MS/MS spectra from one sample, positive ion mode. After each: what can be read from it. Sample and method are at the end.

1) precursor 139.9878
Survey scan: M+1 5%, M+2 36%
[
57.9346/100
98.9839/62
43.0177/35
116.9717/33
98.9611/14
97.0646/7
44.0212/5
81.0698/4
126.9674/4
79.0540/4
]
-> Likely inorganic or metal-containing ion. This scan alone may not settle the call. Estimated probability 0.78. Observed at 814 s. Collision energy 35.

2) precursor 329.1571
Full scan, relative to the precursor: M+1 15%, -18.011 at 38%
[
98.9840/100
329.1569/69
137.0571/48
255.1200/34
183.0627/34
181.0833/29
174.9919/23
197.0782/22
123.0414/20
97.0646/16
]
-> By mass alone: 97.0646 C6H9O+. Formula candidates: C14H26NaO7+ (90% of fragment height). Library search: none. Observed at 815 s. Collision energy 20.

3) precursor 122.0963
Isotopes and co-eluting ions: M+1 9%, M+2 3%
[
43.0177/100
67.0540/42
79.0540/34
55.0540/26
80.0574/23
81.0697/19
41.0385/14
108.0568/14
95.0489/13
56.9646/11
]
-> Ion formula probably C8H12N+. Some main peaks are unassigned, so the spectrum may be mixed. Observed at 816 s. Collision energy 45.

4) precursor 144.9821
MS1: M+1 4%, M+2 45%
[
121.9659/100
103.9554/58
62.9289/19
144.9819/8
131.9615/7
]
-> Likely inorganic or metal-containing ion. Estimated probability 0.80. Observed at 818 s. Collision energy 20.

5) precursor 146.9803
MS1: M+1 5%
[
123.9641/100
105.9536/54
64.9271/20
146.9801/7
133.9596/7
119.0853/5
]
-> Likely inorganic or metal-containing ion. Estimated probability 0.80. Observed at 818 s. Collision energy 20.

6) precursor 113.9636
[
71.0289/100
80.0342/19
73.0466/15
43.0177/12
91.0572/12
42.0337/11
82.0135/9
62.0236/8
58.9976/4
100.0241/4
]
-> No formula scored well. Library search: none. Observed at 818 s. Collision energy 35.

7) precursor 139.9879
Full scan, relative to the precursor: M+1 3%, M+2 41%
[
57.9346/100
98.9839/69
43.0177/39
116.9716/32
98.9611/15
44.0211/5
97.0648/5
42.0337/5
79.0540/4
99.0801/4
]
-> Likely inorganic or metal-containing ion. This scan alone may not settle the call. Estimated probability 0.78. Observed at 819 s. Collision energy 35.

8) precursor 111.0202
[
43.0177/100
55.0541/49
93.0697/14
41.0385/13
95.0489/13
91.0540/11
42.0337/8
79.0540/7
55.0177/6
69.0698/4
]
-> By mass alone: 55.0177 C3H3O+, 43.0177 C2H3O+. No formula scored well. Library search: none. Observed at 820 s. Collision energy 35.

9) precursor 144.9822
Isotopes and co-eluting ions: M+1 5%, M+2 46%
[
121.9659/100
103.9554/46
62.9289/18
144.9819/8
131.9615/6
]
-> Likely inorganic or metal-containing ion. Estimated probability 0.80. Observed at 822 s. Collision energy 20.

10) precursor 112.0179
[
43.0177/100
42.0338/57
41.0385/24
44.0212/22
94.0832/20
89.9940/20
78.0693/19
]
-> No formula scored well. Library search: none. Observed at 823 s. Collision energy 35.

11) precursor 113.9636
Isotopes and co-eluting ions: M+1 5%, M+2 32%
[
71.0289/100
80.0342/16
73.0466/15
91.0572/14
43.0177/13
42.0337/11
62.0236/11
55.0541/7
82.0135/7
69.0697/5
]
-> No formula scored well. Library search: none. Observed at 823 s. Collision energy 35.

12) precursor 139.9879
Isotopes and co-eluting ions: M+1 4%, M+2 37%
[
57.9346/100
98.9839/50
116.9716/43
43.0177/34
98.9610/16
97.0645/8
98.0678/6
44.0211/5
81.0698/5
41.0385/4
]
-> Likely inorganic or metal-containing ion. This scan alone may not settle the call. Estimated probability 0.78. Observed at 824 s. Collision energy 35.

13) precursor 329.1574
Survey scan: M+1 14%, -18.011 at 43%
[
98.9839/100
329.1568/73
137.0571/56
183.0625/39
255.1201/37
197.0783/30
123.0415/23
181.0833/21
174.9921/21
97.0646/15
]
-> By mass alone: 97.0646 C6H9O+. Formula candidates: C14H26NaO7+ (91% of fragment height). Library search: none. Observed at 825 s. Collision energy 20.

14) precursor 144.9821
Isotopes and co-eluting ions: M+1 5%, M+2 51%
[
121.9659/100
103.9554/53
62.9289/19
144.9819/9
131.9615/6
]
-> Likely inorganic or metal-containing ion. Estimated probability 0.80. Observed at 827 s. Collision energy 20.

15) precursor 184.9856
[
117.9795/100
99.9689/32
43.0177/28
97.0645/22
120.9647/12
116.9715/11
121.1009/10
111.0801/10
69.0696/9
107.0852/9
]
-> Likely inorganic or metal-containing ion. This scan alone may not settle the call. Estimated probability 0.78. Observed at 827 s. Collision energy 20.

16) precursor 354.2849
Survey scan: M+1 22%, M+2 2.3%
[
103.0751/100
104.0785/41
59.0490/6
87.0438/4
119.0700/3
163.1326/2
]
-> Ion C17H40NO6+, likely [M+NH4]+ of C17H36O6; structure open. Likely class: Organooxygen compounds. This scan alone may not settle the call. Estimated probability 0.88. Observed at 827 s. Collision energy 20.
Candidates for C17H36O6 [M+NH4]+, with the chance of each: 0.38 CCCCOCCOCCOCOCCOCCOCCCC; 0.62 other
Assigned peaks: 59.0490 C3H7O+; 103.0751 C5H11O2+

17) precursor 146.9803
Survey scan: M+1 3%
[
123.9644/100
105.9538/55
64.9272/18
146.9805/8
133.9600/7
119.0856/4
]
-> Likely inorganic or metal-containing ion. Estimated probability 0.80. Observed at 828 s. Collision energy 20.

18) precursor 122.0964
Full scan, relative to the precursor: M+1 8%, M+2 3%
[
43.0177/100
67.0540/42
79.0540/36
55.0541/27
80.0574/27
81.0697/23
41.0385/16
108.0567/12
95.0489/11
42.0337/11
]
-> Ion formula probably C8H12N+. Estimated probability 0.52. Observed at 828 s. Collision energy 45.
Assigned peaks: 41.0385 C3H5+; 42.0337 C2H4N+; 55.0541 C4H7+; 67.0540 C5H7+; 79.0540 C6H7+; 81.0697 C6H9+

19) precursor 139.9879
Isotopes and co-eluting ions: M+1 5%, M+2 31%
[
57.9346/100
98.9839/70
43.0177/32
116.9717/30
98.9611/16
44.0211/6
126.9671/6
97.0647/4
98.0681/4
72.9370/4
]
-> Likely inorganic or metal-containing ion. This scan alone may not settle the call. Estimated probability 0.78. Observed at 829 s. Collision energy 35.

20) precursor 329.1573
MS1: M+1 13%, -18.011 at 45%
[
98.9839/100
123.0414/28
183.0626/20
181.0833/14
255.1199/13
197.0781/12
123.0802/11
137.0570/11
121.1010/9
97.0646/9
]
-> Ion formula probably C14H26NaO7+. The call may need more than this one scan. Estimated probability 0.59. Observed at 829 s. Collision energy 35.
Assigned peaks: 97.0646 C6H9O+; 121.1010 C9H13+; 123.0414 C5H8NaO2+; 123.0802 C8H11O+; 137.0570 C6H10NaO2+; 181.0833 C8H14NaO3+; 183.0626 C7H12NaO4+; 197.0781 C8H14NaO4+; 255.1199 C11H20NaO5+

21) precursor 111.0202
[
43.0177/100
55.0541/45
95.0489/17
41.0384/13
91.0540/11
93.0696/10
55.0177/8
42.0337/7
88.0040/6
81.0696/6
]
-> By mass alone: 55.0177 C3H3O+, 43.0177 C2H3O+. No formula scored well. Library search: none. Observed at 830 s. Collision energy 35.

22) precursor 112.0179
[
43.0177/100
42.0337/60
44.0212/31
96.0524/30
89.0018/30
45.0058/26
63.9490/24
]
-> No formula scored well. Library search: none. Observed at 831 s. Collision energy 35.

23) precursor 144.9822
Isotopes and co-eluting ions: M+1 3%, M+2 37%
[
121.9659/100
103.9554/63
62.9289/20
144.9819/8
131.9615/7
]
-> Likely inorganic or metal-containing ion. Estimated probability 0.80. Observed at 833 s. Collision energy 20.

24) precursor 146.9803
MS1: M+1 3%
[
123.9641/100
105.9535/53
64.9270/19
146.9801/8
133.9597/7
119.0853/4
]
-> Likely inorganic or metal-containing ion. Estimated probability 0.80. Observed at 833 s. Collision energy 20.

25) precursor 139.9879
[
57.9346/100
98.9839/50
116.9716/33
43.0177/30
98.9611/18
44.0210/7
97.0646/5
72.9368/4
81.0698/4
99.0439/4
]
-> Likely inorganic or metal-containing ion. This scan alone may not settle the call. Estimated probability 0.78. Observed at 834 s. Collision energy 35.

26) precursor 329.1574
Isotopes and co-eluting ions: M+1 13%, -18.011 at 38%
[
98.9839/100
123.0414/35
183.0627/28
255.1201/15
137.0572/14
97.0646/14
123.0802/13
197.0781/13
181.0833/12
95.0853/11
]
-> Ion C14H26NaO7+, likely [M+Na]+ of C14H26O7; structure open. This scan alone may not settle the call. Estimated probability 0.76. Observed at 834 s. Collision energy 35.
Assigned peaks: 95.0853 C7H11+; 97.0646 C6H9O+; 123.0414 C5H8NaO2+; 123.0802 C8H11O+; 137.0572 C6H10NaO2+; 181.0833 C8H14NaO3+; 183.0627 C7H12NaO4+; 197.0781 C8H14NaO4+; 255.1201 C11H20NaO5+

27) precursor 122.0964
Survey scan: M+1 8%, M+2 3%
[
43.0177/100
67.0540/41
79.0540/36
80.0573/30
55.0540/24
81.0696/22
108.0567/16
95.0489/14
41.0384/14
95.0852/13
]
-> Ion formula probably C8H12N+. Some main peaks are unassigned, so the spectrum may be mixed. Observed at 834 s. Collision energy 45.

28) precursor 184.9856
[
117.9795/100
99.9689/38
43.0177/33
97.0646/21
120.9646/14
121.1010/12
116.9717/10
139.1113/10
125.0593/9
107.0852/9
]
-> Likely inorganic or metal-containing ion. This scan alone may not settle the call. Estimated probability 0.78. Observed at 837 s. Collision energy 20.

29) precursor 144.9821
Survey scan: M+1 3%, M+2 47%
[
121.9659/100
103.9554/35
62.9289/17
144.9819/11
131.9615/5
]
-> Likely inorganic or metal-containing ion. Estimated probability 0.80. Observed at 838 s. Collision energy 20.

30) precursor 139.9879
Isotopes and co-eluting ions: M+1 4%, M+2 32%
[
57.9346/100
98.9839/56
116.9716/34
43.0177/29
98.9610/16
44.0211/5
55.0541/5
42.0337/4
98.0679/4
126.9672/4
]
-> Likely inorganic or metal-containing ion. This scan alone may not settle the call. Estimated probability 0.78. Observed at 838 s. Collision energy 35.

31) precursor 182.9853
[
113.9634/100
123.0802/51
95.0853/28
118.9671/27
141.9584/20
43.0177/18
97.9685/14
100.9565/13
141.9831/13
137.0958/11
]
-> Likely inorganic or metal-containing ion. Estimated probability 0.80. Observed at 838 s. Collision energy 20.

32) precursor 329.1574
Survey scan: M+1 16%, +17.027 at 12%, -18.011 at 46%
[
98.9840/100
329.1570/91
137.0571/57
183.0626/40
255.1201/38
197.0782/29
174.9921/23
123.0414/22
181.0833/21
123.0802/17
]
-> Ion C14H26NaO7+, likely [M+Na]+ of C14H26O7; structure open. This scan alone may not settle the call. Estimated probability 0.76. Observed at 839 s. Collision energy 20.
Assigned peaks: 123.0414 C5H8NaO2+; 123.0802 C8H11O+; 137.0571 C6H10NaO2+; 181.0833 C8H14NaO3+; 183.0626 C7H12NaO4+; 197.0782 C8H14NaO4+; 255.1201 C11H20NaO5+; 329.1570 precursor

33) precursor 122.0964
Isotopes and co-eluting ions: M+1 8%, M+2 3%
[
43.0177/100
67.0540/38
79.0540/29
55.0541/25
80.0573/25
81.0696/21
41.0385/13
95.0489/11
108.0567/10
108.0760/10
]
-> Ion formula probably C8H12N+. Some main peaks are unassigned, so the spectrum may be mixed. Observed at 840 s. Collision energy 45.

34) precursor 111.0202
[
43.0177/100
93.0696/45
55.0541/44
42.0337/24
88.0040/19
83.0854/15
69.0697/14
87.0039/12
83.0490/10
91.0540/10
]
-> By mass alone: 43.0177 C2H3O+. No formula scored well. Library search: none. Observed at 841 s. Collision energy 20.

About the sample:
Source: Homo sapiens
Mass spectrometer: Thermo Orbitrap Fusion Lumos Tribrid
Method: reversed-phase positive mode
Material: CAR-T cells
Treatment: rapamycin (mTOR inhibitor)
Health: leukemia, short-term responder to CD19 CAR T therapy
Sample metadata: outcome: Short term responders
Study: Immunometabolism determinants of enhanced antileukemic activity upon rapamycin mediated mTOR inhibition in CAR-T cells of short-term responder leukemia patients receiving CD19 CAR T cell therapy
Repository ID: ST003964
